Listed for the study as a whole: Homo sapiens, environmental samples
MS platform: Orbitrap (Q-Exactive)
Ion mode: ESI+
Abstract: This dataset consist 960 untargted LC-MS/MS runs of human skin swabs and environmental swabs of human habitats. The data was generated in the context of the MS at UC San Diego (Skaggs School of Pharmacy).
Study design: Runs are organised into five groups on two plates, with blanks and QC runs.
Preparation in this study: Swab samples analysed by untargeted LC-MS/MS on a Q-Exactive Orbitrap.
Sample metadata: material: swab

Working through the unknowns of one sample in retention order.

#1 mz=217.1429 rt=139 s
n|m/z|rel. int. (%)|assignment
1|79.0548|32|C6H7+
2|81.0705|18|C6H9+
3|83.0861|27|C6H11+
4|97.1016|85|C7H13+
5|98.1050|9|
6|107.0859|35|C8H11+
7|125.0962|55|C8H13O+ loss of C3H8O3
8|129.0700|9|C10H9+ loss of CH12O4
9|131.0856|22|C10H11+ loss of CH10O4
10|141.0699|10|
11|151.0753|10|C9H11O2+ loss of C2H10O2
12|157.0647|9|
13|159.0804|28|
14|174.0675|21|
15|175.0753|9|
16|189.0910|64|
17|201.0910|27|
18|217.1433|100|C11H21O4+ precursor
What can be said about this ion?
C11H21O4+; most likely C11H20O4 as [M+H]+. No structure assigned.

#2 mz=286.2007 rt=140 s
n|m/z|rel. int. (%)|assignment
1|81.0704|10|C6H9+
2|84.0813|7|
3|95.0495|7|C6H7O+
4|95.0860|6|C7H11+
5|99.0444|12|C5H7O2+
6|107.0494|18|C7H7O+
7|109.0651|6|C7H9O+
8|123.1169|25|C9H15+
9|129.0547|8|C6H9O3+
10|135.0804|13|C9H11O+
11|140.1433|14|
12|149.0958|7|C10H13O+
13|163.0753|35|
14|167.0702|65|
15|195.1015|31|
16|207.1378|12|C13H19O2+ loss of C2H9NO2
17|213.1119|26|C11H17O4+ loss of C4H11N
18|286.2011|100|C15H28NO4+ precursor
What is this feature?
The ion is C15H28NO4+.

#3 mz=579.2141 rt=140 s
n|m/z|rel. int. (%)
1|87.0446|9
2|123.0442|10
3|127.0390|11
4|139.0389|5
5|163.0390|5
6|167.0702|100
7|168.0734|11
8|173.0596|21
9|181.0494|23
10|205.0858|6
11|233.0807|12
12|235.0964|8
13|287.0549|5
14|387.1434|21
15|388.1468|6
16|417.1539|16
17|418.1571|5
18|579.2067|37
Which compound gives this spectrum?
Small ions: 127.0390 C6H7O3+, 123.0442 C7H7O2+, 87.0446 C4H7O2+.

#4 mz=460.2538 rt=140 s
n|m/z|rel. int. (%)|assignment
1|81.0705|10|C6H9+
2|84.0813|9|C5H10N+
3|89.0602|7|C4H9O2+
4|99.0445|12|C5H7O2+
5|101.0237|8|C4H5O3+
6|102.0918|10|C5H12NO+
7|115.0392|6|C5H7O3+
8|123.1170|29|C9H15+
9|124.1201|4|
10|145.0495|8|C6H9O4+
11|159.0650|6|C7H11O4+
12|189.0756|19|C8H13O5+
13|206.1030|4|
14|216.1228|24|C10H18NO4+
15|246.1334|100|C11H20NO5+
16|247.1366|17|
17|272.1488|5|C13H22NO5+
18|460.2538|43|C22H38NO9+ precursor
Annotation?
C22H38NO9+; most likely C22H37NO9 as [M+H]+. No structure assigned.
Chance of each structure for C22H37NO9 [M+H]+: 0.20 COC(=O)CCC(=O)OC1CC(C)(C)N(CCOC(=O)CCC(=O)OCCO)C(C)(C)C1 (in silico); 0.80 none of these

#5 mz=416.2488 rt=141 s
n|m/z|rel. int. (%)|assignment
1|87.0446|4|C4H7O2+
2|89.0602|100|C4H9O2+
3|90.0635|5|
4|117.0550|4|
5|133.0860|74|C6H13O3+
6|134.0893|6|
7|167.0702|36|C9H11O3+
8|173.0597|7|C11H9O2+
9|177.1121|22|C8H17O4+
10|181.0495|10|C9H9O4+
11|205.1072|9|C9H17O5+
12|221.1377|4|
13|233.0805|4|
14|283.1756|3|
15|371.2273|26|C16H35O9+ loss of CH3NO
16|372.2313|5|
17|387.1436|5|
18|399.2219|9|C17H35O10+ loss of NH3
Best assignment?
C17H38NO10+; most likely C17H34O10 as [M+NH4]+. No structure assigned.
Chance of each structure for C17H34O10 [M+NH4]+: 0.17 O=C(O)CCOCCOCCOCCOCCOCCOCCOCCO; 0.08 O=COCCOCCOCCOCCOCCOCCOCCOCCO (in silico); 0.75 none of these

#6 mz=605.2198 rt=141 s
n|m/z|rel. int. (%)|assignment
1|161.0617|1|
2|167.0702|1|C9H11O3+
3|181.0521|1|
4|189.0522|1|C9H10NaO3+
5|193.0860|1|C11H13O3+
6|249.1122|1|C14H17O4+
7|250.1155|1|
8|251.1221|1|
9|397.1262|2|C20H22NaO7+
10|443.1752|1|
11|445.1826|2|C22H30NaO8+
12|590.1987|1|C27H35NaO13+•
13|605.2203|100|C28H38NaO13+ precursor
Which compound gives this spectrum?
[M+Na]+ of C28H38O13; probably Lyoniresinol 9'-glucoside, COc1cc(C2c3c(cc(OC)c(O)c3OC)CC(CO)C2COC2OC(CO)C(O)C(O)C2O)cc(OC)c1O or a near isomer.
Chance of each structure for C28H38O13 [M+Na]+: 0.74 Lyoniresinol 9'-glucoside, COc1cc(C2c3c(cc(OC)c(O)c3OC)CC(CO)C2COC2OC(CO)C(O)C(O)C2O)cc(OC)c1O; 0.08 Lyoniresinol 9-glucoside, COc1cc(C2c3c(cc(OC)c(O)c3OC)CC(COC3OC(CO)C(O)C(O)C3O)C2CO)cc(OC)c1O; 0.18 none of these

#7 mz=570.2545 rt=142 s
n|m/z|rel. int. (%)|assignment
1|159.0804|2|
2|174.0673|1|
3|175.0751|1|
4|181.0493|4|
5|189.0909|10|C12H13O2+
6|190.0942|1|
7|191.1068|1|
8|201.0908|3|
9|219.1014|100|C13H15O3+
10|220.1046|16|
Annotation?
[M+NH4]+ of C27H36O12; a weak lead is 5'-Methoxyisolariciresinol 3alpha-O-beta-glucopyranoside, COc1cc2c(cc1O)C(c1cc(OC)c(O)c(OC)c1)C(COC1OC(CO)C(O)C(O)C1O)C(CO)C2 or something close to it.
Chance of each structure for C27H36O12 [M+NH4]+: 0.18 5'-Methoxyisolariciresinol 3alpha-O-beta-glucopyranoside, COc1cc2c(cc1O)C(c1cc(OC)c(O)c(OC)c1)C(COC1OC(CO)C(O)C(O)C1O)C(CO)C2; 0.13 Lyoniside, COc1cc(C2c3c(cc(OC)c(O)c3OC)CC(CO)C2COC2OCC(O)C(O)C2O)cc(OC)c1O; 0.69 none of these

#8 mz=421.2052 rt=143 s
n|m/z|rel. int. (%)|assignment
1|123.0441|2|
2|131.0858|2|
3|139.0390|2|
4|159.0803|5|C11H11O+
5|161.0959|2|
6|163.0752|3|C10H11O2+
7|167.0702|13|C9H11O3+
8|187.0753|5|C12H11O2+
9|189.0911|3|C12H13O2+
10|193.0860|3|C11H13O3+
11|204.0777|2|
12|219.1010|2|
13|231.1013|2|
14|249.1120|62|C14H17O4+
15|250.1153|12|
16|290.1609|26|
17|291.1641|3|
18|421.2043|100|C17H34NaO10+ precursor
Which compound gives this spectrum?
Best ion formula, uncertain: C17H34NaO10+. Another ion of the same compound would help confirm this.

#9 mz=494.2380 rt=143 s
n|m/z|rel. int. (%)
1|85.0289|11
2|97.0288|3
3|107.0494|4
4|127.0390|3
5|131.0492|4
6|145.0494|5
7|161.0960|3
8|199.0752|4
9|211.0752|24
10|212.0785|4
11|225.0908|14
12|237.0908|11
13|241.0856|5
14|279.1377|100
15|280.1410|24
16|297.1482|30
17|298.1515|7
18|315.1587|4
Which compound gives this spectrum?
C25H36NO9+; most likely C25H32O9 as [M+NH4]+. No structure assigned.

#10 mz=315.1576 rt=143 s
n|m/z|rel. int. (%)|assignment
1|99.0445|10|C5H7O2+
2|102.0917|15|
3|107.0494|9|C7H7O+
4|131.0492|11|C9H7O+
5|137.0598|7|C8H9O2+
6|149.0596|9|C9H9O2+
7|161.0958|7|C11H13O+
8|199.0753|10|C13H11O2+
9|211.0752|74|C14H11O2+
10|212.0788|14|
11|225.0908|32|C15H13O2+ loss of C4H10O2
12|226.0943|6|
13|237.0908|27|C16H13O2+ loss of C3H10O2
14|238.0945|7|
15|241.0858|11|C15H13O3+ loss of C4H10O
16|279.1376|100|C19H19O2+ loss of 2 H2O
17|280.1409|27|
18|281.1396|8|
What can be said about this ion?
C19H23O4+; most likely C19H22O4 as [M+H]+. No structure assigned.
Chance of each structure for C19H22O4 [M+H]+: 0.25 Oc1ccc2cc1Oc1ccc(cc1)CCC(O)CC(O)CC2; 0.05 Oc1ccc2cc1Oc1ccc(cc1)CCCCC(O)C(O)C2 (in silico); 0.70 none of these

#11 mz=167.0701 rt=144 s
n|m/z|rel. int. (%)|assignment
1|79.0548|5|C6H7+ loss of C3H4O3
2|81.0704|6|C6H9+ loss of C3H2O3
3|84.9602|4|
4|93.0703|7|C7H9+ loss of C2H2O3
5|95.0859|4|C7H11+ loss of C2O3
6|105.0702|4|C8H9+ loss of CH2O3
7|107.0858|29|
8|109.0650|13|C7H9O+ loss of C2H2O2
9|111.0443|9|C6H7O2+ loss of C3H4O
10|121.1013|11|
11|123.0442|7|C7H7O2+ loss of C2H4O
12|123.0806|4|
13|125.0599|5|C7H9O2+ loss of C2H2O
14|131.0855|3|
15|141.0546|5|C7H9O3+ loss of C2H2
16|149.0598|3|C9H9O2+ loss of H2O
17|149.0960|17|
18|167.0701|100|C9H11O3+ precursor
Annotation?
C9H11O3+; most likely C9H10O3 as [M+H]+. No structure assigned.

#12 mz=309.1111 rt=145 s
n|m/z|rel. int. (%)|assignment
1|99.0445|9|C5H7O2+
2|109.0650|6|C7H9O+
3|123.0805|7|
4|125.0961|7|
5|165.0909|5|
6|189.1274|5|
7|211.0752|100|C14H11O2+ loss of C5H6O2
8|212.0785|19|
9|225.0908|34|C15H13O2+ loss of C4H4O2
10|226.0943|7|
11|245.0958|6|C18H13O+ loss of CH2O2 + H2O
12|249.0904|7|C17H13O2+ loss of C2H4O2
13|263.1063|25|C18H15O2+ loss of CH2O2
14|264.1096|7|
15|273.0904|7|C19H13O2+ loss of 2 H2O
16|291.1010|18|C19H15O3+ loss of H2O
17|292.1044|5|
18|309.1119|8|C19H17O4+ precursor
Best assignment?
Best ion formula, uncertain: C19H17O4+.
Chance of each structure for C19H16O4 [M+H]+: 0.07 O=C1C=Cc2ccc(O)c(c2)-c2cc(ccc2O)CCC(=O)C1 (in silico); 0.04 O=C1C=CC(=O)Cc2ccc(O)c(c2)-c2cc(ccc2O)CC1 (in silico); 0.89 none of these

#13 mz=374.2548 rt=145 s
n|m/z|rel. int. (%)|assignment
1|81.0705|8|C6H9+
2|84.0813|6|C5H10N+
3|95.0496|5|C6H7O+
4|95.0859|5|C7H11+
5|99.0444|16|C5H7O2+
6|102.0917|87|C5H12NO+
7|103.0950|5|
8|109.0650|6|C7H9O+
9|123.1170|18|C9H15+
10|129.0545|5|C6H9O3+
11|137.0599|5|C8H9O2+
12|146.1175|40|C7H16NO2+
13|165.0909|6|C10H13O2+
14|173.0809|32|C8H13O4+
15|177.0909|5|C11H13O2+
16|274.1647|8|C13H24NO5+
17|275.1645|8|C17H23O3+ loss of C2H13NO3
18|374.2535|100|C19H36NO6+ precursor
What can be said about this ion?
C19H36NO6+; most likely C19H35NO6 as [M+H]+. No structure assigned.
Chance of each structure for C19H35NO6 [M+H]+: 0.09 CCOC(=O)CCC(=O)OCCOCCN1C(C)(C)CC(O)CC1(C)C (in silico); 0.04 CCOC(=O)CCC(=O)OC(C)C1C(O)CC(C)(C)N(CCO)C1(C)C; 0.87 none of these

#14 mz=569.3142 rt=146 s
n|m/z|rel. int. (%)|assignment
1|159.0803|1|
2|181.0494|1|
3|189.0909|4|C12H13O2+
4|201.0910|1|
5|219.1015|38|C13H15O3+
6|220.1048|4|
7|237.1118|1|
8|249.1119|4|C14H17O4+
9|569.3141|100|C24H50NaO13+ precursor
Which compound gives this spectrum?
[M+Na]+ of C24H50O13, probably dodecaethylene glycol, OCCOCCOCCOCCOCCOCCOCCOCCOCCOCCOCCOCCO. Another ion of the same compound would help confirm this.

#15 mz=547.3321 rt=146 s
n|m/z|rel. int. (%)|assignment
1|87.0446|12|C4H7O2+
2|89.0602|100|C4H9O2+ (piece *CCOCCO)
3|90.0635|5|
4|103.0394|2|
5|107.0707|2|
6|117.0913|1|
7|131.0703|3|
8|133.0860|58|C6H13O3+ (piece *CCOCCOCCO)
9|134.0894|4|
10|137.0598|1|
11|139.0754|1|
12|175.0968|2|
13|177.1122|14|C8H17O4+ (piece *CCOCCOCCOCCO)
14|178.0499|1|
15|178.1157|1|
16|181.0495|10|C9H9O4+
17|206.0446|10|
18|447.3485|2|
Identity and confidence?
[M+H]+ of C24H50O13, probably dodecaethylene glycol, OCCOCCOCCOCCOCCOCCOCCOCCOCCOCCOCCOCCO.
Chance of each structure for C24H50O13 [M+H]+: 0.83 dodecaethylene glycol, OCCOCCOCCOCCOCCOCCOCCOCCOCCOCCOCCOCCO; 0.17 none of these
